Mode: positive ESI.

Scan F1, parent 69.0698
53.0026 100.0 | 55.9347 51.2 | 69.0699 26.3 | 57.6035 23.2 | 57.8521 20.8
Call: Tentative composition C5H9+. Retention 802 s.

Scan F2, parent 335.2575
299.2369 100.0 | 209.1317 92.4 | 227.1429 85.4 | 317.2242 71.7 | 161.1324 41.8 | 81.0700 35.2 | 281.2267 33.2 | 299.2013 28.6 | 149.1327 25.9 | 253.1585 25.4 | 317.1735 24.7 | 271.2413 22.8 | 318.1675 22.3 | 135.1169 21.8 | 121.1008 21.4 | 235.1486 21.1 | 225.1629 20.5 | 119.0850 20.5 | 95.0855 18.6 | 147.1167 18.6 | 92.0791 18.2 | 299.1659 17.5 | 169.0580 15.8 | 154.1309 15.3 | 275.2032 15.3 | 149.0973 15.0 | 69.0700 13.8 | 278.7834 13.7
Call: Composition C21H35O3+; not identified further. Retention 809 s.

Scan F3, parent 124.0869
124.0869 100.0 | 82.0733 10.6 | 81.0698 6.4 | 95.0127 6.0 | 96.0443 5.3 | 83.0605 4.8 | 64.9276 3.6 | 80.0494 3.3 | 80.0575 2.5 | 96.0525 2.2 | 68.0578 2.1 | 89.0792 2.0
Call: Composition C6H10N3+; not identified further. Retention 814 s.

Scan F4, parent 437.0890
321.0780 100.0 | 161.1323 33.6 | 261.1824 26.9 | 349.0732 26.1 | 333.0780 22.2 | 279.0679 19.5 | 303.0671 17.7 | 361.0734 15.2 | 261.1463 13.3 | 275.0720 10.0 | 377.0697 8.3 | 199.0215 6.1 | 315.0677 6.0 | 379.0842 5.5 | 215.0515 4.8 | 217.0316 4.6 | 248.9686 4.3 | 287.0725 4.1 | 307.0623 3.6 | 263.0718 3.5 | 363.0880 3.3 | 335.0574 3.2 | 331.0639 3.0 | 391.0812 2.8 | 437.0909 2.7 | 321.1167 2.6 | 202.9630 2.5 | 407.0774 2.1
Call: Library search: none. No confident formula. Low-mass fragments fit 161.1323 C12H17+. Retention 806 s.

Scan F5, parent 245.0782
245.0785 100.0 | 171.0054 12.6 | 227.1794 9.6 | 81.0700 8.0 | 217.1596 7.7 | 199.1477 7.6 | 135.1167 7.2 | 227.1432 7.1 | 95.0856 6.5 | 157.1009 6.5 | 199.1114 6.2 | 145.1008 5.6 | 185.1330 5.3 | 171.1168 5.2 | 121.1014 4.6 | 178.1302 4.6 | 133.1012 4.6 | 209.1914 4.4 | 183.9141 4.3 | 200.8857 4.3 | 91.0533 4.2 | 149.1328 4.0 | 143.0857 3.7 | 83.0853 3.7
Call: Tentative composition C12H14NaO4+. Retention 815 s.

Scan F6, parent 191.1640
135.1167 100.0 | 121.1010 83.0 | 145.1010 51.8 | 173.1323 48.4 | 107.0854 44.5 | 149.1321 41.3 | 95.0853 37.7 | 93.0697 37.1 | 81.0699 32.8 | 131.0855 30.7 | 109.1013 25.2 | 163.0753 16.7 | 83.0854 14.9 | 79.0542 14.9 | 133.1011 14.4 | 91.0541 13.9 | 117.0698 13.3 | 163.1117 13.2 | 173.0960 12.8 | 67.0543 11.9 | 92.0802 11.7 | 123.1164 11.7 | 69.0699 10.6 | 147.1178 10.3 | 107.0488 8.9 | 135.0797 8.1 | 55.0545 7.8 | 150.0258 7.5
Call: Tentative composition C10H23O3+. Retention 807 s.

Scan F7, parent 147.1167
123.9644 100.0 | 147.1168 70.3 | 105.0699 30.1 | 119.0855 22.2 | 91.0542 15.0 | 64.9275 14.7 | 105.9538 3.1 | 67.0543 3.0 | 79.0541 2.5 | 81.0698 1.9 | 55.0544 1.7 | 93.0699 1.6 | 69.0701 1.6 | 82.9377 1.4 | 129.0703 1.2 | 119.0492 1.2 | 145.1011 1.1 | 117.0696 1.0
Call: Tentative composition C11H15+. Retention 805 s.

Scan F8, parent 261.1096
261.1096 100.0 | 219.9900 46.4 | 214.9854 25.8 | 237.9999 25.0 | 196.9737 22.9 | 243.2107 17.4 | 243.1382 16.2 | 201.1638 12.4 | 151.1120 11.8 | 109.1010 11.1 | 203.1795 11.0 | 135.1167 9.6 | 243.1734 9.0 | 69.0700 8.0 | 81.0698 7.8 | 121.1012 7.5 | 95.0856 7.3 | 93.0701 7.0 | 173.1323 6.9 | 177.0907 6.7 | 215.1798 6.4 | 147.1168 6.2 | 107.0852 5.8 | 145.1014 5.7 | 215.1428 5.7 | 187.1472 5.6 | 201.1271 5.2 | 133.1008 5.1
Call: Tentative composition C13H18NaO4+. A better scan would help confirm this. Retention 816 s.

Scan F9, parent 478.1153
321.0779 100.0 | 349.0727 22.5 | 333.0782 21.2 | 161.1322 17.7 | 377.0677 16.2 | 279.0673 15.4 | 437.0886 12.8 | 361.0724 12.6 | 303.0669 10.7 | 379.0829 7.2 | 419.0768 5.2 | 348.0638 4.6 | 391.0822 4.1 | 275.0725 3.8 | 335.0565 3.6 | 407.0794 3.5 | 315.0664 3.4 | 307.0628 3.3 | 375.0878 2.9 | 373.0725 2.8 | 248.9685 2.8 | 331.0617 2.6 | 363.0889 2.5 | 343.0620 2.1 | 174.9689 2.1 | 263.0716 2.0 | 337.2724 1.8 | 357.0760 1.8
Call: Reads as iron adduct ion (FeC15H34O11S+). Retention 808 s.

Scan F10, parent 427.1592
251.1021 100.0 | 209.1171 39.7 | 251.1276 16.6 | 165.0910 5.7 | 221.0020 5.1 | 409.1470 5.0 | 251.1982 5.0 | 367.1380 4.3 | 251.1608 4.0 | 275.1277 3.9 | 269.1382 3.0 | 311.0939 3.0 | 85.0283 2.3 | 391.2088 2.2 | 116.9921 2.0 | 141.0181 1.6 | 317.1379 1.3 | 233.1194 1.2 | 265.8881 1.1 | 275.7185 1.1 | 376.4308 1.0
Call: Composition C20H27O10+; not identified further. A better scan would help confirm this. Some main peaks are unassigned, so the spectrum may be mixed. Retention 805 s.

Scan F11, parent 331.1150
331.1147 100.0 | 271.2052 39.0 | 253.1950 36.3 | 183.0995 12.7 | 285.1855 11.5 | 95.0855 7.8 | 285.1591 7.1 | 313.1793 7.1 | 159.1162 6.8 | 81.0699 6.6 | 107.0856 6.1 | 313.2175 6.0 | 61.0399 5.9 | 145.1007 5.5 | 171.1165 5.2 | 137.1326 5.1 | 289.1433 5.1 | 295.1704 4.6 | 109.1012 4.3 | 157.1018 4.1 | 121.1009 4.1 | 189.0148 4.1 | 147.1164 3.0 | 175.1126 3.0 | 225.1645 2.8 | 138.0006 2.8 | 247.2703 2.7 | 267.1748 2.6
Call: Composition C16H20NaO6+; not identified further. Another ion of the same compound would help confirm this. Retention 810 s.

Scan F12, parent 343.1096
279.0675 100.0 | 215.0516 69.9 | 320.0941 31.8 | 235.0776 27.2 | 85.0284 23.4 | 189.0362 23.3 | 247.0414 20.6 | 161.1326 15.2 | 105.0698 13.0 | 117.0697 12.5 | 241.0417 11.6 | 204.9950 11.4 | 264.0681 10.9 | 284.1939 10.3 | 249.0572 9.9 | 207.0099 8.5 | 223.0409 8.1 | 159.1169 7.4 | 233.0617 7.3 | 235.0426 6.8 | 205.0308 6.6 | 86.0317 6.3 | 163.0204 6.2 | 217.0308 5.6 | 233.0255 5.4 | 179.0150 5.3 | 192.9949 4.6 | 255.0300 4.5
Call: Reads as iron adduct ion (FeC17H23N2O2+). Retention 806 s.

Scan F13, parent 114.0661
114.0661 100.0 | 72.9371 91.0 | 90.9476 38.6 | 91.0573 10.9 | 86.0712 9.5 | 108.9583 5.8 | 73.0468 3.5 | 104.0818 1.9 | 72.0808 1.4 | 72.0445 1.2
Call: Tentative composition C4H8N3O+. This spectrum alone may not be enough to confirm it. Some main peaks are unassigned, so the spectrum may be mixed. Retention 812 s.

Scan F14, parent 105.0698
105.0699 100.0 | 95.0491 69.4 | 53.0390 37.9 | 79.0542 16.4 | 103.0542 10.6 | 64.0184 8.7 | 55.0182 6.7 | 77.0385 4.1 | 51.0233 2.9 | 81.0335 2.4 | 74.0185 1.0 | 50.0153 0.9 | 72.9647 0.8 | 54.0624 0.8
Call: Composition C8H9+; not identified further. Retention 804 s.

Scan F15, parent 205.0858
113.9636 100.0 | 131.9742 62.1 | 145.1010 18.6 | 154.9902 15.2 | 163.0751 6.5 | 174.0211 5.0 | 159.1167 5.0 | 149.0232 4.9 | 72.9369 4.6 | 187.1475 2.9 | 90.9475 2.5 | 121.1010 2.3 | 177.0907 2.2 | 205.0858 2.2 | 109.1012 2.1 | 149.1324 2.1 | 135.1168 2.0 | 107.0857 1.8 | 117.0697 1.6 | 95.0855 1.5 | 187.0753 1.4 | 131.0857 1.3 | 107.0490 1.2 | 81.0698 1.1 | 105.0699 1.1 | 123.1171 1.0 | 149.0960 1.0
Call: Tentative composition C12H13O3+. Possibly formed in the source. Some main peaks are unassigned, so the spectrum may be mixed. Retention 816 s.

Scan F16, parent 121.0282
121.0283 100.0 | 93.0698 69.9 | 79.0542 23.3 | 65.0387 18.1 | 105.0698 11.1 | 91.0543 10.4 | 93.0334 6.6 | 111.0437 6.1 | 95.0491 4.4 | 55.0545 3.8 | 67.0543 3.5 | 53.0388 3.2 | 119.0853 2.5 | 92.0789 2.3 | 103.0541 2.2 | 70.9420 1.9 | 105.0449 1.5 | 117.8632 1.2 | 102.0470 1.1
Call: Composition C7H5O2+; not identified further. Retention 813 s.

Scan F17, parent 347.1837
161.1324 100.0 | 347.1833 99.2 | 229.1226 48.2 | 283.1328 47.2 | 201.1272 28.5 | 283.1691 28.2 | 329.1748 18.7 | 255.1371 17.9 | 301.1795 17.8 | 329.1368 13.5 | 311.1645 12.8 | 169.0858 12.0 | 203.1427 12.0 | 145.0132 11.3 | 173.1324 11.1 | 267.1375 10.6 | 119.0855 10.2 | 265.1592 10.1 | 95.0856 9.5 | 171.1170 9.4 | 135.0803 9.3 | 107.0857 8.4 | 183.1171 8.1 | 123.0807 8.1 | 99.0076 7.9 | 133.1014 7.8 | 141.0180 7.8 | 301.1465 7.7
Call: Tentative composition C20H27O5+. A better scan would help confirm this. Retention 811 s.
Possible structures (probability): Macrocalyxoformin A, C=C1C2CCC3C(C2)(C(=O)OC2CCC4(C)COC5OCC23C54)C1O as [M+H]+ (11%); Epinodosinol, C=C1C2CC(O)C3C(C2)(C(=O)OC2CCC(C)(C)C4C(O)OCC243)C1O as [M+H-H2O]+ (6%); something else (83%)
Peaks: 95.0856 C7H11+; 99.0076 C4H3O3+; 107.0857 C8H11+; 119.0855 C9H11+; 123.0807 C8H11O+; 133.1014 C10H13+; 135.0803 C9H11O+; 141.0180 C6H5O4+; 145.0132 C5H5O5+; 161.1324 C12H17+; 169.0858 C9H13O3+; 171.1170 C13H15+; 173.1324 C13H17+; 183.1171 C14H15+; 201.1272 C14H17O+; 203.1427 C14H19O+; 229.1226 C15H17O2+; 255.1371 C17H19O2+ (C3H8O3 lost); 265.1592 C19H21O+ (CH6O4 lost); 267.1375 C18H19O2+ (C2H8O3 lost); 283.1328 C18H19O3+ (C2H8O2 lost); 283.1691 C19H23O2+ (CH2O2 + H2O lost); 301.1795 C19H25O3+ (CH2O2 lost); 311.1645 C20H23O3+ (2 H2O lost); 329.1748 C20H25O4+ (H2O lost); 347.1833 precursor

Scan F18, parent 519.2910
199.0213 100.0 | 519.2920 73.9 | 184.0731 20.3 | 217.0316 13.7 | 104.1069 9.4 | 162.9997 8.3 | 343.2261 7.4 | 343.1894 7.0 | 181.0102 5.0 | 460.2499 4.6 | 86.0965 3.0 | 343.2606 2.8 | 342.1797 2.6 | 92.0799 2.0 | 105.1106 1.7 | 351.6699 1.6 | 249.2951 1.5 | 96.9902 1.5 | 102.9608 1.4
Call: Likely Pregnanediol glucuronide, CC(O)C1CCC2C3CCC4CC(OC5OC(C(=O)O)C(O)C(O)C5O)CCC4(C)C3CCC12C or a close isomer (C27H44O8, [M+Na]+). Retention 813 s.
Possible structures for C27H44O8 [M+Na]+ (probability): Pregnanediol glucuronide, CC(O)C1CCC2C3CCC4CC(OC5OC(C(=O)O)C(O)C(O)C5O)CCC4(C)C3CCC12C (75%); something else (25%)
Peaks: 162.9997 C6H4NaO4+; 181.0102 C6H6NaO5+; 184.0731 C9H12O4+•; 199.0213 C6H8NaO6+; 217.0316 C6H10NaO7+; 343.2261 C22H31O3+; 519.2920 precursor

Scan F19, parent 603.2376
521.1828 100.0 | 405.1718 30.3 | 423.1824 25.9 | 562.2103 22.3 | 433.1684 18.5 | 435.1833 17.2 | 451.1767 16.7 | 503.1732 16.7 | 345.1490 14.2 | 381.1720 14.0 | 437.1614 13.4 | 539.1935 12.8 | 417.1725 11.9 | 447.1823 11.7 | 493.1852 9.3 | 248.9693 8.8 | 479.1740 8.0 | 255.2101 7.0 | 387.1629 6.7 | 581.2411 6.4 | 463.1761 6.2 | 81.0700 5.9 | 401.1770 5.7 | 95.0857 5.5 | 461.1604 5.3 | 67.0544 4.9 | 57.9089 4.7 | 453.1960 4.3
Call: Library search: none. No confident formula. Low-mass fragments fit 95.0857 C7H11+, 81.0700 C6H9+. Retention 802 s.

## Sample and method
Source: Homo sapiens
Preparation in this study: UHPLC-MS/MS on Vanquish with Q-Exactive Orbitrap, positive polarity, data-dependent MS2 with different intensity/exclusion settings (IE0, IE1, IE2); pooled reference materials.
Material: urine
Method: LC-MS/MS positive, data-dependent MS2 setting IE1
Treatment: smokers
Project: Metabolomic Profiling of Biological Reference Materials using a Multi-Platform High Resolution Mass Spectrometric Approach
